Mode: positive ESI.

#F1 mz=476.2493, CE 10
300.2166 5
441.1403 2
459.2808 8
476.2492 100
Composition C22H38NO10+; not identified further. This scan alone may not settle the call.

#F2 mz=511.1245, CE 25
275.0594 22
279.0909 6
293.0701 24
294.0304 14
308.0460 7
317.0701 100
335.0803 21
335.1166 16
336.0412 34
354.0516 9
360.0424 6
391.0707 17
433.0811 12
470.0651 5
No annotation.

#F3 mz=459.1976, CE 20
61.0398 6
89.0599 4
133.0861 5 C6H13O3+
159.1171 4
177.1276 100 C12H17O+
205.1226 9 C13H17O2+
223.1332 19 C13H19O3+
301.0729 8
335.1492 9 C18H23O6+
363.1443 3
Ion formula probably C20H31N2O10+. This scan alone may not settle the call. Confidence 0.70.

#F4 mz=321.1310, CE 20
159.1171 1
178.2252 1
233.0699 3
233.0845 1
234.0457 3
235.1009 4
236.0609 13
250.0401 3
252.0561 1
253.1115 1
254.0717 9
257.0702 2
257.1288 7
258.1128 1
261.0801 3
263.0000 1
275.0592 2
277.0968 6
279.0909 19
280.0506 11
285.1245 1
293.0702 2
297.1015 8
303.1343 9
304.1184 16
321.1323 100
Composition C12H26KO7+; not identified further. Another ion of the same compound would help confirm this.

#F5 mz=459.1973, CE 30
61.0392 19
119.0849 3
159.1164 100 C12H15+
160.1198 8
166.0859 49 C9H12NO2+
199.1113 5 C14H15O+
271.1326 5 C17H19O3+
274.0932 9 C11H16NO7+
281.1170 4 C18H17O3+
283.1511 11 C10H23N2O7+
299.1277 5 C18H19O4+
363.1437 19 C19H23O7+ (loss of CH8N2O3)
Ion formula probably C20H31N2O10+. Confidence 0.72.

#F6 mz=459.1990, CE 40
166.0865 100 C9H12NO2+
274.0937 33
Ion formula probably C20H31N2O10+. This scan alone may not settle the call. Confidence 0.70.

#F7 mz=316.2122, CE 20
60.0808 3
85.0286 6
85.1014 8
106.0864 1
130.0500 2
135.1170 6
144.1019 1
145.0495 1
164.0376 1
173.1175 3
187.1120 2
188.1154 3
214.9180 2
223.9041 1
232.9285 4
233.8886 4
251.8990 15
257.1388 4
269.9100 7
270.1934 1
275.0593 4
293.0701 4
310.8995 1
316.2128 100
Composition C16H30NO5+; not identified further. This scan alone may not settle the call.

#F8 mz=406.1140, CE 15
213.0549 100 C13H9O3+
389.0872 45 C19H17O9+ (loss of NH3)
Ion formula probably C19H20NO9+. Confidence 0.66.

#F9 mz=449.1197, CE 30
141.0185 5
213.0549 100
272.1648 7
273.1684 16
Tentative formulas, best first: C21H25N2O5S2+ (100% of fragment height).

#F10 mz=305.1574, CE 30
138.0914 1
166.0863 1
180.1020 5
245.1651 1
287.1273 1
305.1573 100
Composition C12H26NaO7+; not identified further. Another ion of the same compound would help confirm this.

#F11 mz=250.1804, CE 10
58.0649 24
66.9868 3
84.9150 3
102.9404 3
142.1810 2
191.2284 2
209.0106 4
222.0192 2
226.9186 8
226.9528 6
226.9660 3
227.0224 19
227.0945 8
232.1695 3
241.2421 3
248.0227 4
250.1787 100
Neutral losses: H2O to 232.1695. Fragments with one fitting formula: 58.0649 C3H8N+.

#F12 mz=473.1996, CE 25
297.1673 100 C14H26NaO5+
473.1998 13 C20H34NaO11+ (precursor)
Ion formula probably C20H34NaO11+. Confidence 0.57.

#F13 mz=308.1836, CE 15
123.1171 12 C9H15+
141.1276 16 C9H17O+
187.1330 3
249.1101 100 C12H18NaO4+ (loss of C3H9N)
291.1263 8
308.1838 27 C15H27NNaO4+ (precursor)
A weak lead: CAR 8:1, C15H27NO4, [M+Na]+. Confidence 0.67.

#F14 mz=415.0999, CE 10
133.0855 2 C6H13O3+
221.1533 2
239.0677 17 C13H12NaO3+
239.1628 1
240.0710 1
357.0644 1
397.0893 15 C19H18NaO8+ (loss of H2O)
397.1857 1
398.0926 3
415.0996 100 C19H20NaO9+ (precursor)
Ion formula probably C19H20NaO9+. Confidence 0.69.

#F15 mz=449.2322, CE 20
60.0809 1 C3H10N+
85.0286 2 C4H5O2+
125.0963 1 C8H13O+
149.1326 1
227.1281 16 C12H19O4+
272.9865 1
273.1110 6 C8H21N2O6S+
273.1965 1
291.1096 2
320.1894 1 C15H30NO4S+
333.1013 1 C14H21O7S+
348.1480 1 C15H26NO6S+
449.2320 100 C20H37N2O7S+ (precursor)
Likely formula C20H36N2O7S ([M+H]+, ion C20H37N2O7S+). This scan alone may not settle the call. Confidence 0.78.

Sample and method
Study organism: Homo sapiens
Dataset: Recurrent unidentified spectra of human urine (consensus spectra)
